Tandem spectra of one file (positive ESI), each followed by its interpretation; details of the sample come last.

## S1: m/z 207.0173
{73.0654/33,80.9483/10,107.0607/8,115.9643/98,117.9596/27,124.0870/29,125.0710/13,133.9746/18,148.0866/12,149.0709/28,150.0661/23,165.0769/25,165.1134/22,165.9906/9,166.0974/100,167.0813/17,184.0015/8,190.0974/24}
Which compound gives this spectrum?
Likely inorganic or metal-containing ion. A better scan would help confirm this. Eluted at 8.2 min.

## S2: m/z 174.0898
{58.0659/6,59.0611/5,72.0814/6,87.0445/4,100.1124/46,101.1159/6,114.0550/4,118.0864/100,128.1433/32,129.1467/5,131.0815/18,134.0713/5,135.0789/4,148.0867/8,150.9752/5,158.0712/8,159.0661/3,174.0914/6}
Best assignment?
Fragments with one fitting formula: 158.0712 C9H8N3+. No formula scored well. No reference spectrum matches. Eluted at 8.3 min.

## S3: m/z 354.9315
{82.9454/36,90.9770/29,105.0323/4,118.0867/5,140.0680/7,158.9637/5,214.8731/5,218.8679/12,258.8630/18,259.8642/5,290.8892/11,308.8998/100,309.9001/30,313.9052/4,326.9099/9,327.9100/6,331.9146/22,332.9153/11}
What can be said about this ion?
Likely inorganic or metal-containing ion. Eluted at 8.3 min.

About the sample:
Sample origin: Homo sapiens
Mass spectrometer: Q Exactive
Sample metadata: material: blood plasma
Data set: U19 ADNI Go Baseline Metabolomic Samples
